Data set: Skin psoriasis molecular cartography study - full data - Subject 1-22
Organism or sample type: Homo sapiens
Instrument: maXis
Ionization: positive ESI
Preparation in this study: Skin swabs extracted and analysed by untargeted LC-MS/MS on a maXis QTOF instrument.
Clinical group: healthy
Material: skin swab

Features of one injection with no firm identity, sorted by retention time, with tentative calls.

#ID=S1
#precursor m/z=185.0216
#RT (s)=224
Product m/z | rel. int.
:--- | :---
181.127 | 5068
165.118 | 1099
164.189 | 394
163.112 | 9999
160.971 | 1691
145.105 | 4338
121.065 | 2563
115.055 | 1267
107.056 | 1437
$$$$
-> Unknown.

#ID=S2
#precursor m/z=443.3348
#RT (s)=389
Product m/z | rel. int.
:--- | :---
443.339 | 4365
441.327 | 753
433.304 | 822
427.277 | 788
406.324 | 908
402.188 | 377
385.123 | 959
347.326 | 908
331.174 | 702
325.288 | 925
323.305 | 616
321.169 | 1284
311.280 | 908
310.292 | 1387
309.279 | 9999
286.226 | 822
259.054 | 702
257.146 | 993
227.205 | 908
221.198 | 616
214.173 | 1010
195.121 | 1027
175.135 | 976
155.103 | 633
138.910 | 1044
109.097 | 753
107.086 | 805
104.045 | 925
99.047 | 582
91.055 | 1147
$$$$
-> Low-mass fragments fit 107.086 C8H11+, 91.055 C7H7+.

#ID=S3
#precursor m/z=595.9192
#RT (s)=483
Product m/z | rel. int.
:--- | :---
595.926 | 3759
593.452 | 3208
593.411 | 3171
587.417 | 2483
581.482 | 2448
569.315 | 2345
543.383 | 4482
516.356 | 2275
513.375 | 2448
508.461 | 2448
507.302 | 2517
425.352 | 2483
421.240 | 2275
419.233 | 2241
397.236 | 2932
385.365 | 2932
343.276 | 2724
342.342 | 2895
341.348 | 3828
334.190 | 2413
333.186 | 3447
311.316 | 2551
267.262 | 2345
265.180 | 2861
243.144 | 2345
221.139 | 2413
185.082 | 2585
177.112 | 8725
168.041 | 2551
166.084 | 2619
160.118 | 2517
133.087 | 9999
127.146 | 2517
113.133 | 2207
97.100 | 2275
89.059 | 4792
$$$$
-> Low-mass fragments fit 113.133 C8H17+, 97.100 C7H13+, 89.059 C4H9O2+. Often a marker: 89.059 (polyethylene glycol unit); isomers are possible.

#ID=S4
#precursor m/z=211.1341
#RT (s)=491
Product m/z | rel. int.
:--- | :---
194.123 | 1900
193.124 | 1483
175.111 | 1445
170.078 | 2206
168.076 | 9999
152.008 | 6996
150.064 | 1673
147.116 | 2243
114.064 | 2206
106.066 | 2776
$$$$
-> Best ion formula, uncertain: C12H19O3+. This scan alone may not settle the call. Some main peaks are unassigned, so the spectrum may be mixed.

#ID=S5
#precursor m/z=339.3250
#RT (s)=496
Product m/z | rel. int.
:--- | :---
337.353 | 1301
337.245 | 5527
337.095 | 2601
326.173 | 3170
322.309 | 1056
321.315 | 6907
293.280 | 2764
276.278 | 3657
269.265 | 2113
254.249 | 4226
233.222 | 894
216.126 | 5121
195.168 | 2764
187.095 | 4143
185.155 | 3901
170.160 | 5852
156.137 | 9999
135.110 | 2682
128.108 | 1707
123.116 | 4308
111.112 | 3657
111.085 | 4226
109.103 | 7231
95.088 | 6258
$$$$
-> Likely formula C22H42O2 ([M+H]+, ion C22H43O2+).

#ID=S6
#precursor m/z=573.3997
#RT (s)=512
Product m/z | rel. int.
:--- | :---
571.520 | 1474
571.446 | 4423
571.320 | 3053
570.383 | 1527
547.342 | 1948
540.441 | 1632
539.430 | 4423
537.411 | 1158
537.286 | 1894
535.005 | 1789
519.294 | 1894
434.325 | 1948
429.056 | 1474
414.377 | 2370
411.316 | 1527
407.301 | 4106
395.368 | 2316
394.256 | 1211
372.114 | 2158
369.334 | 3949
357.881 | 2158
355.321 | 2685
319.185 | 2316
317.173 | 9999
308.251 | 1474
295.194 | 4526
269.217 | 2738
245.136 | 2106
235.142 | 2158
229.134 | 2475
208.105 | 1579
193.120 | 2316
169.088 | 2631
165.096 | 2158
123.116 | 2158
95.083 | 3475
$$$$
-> Low-mass fragments fit 123.116 C9H15+.

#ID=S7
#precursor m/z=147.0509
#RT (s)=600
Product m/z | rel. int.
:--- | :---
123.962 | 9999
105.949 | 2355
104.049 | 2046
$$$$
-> Best ion formula, uncertain: C3H7N4O3+.
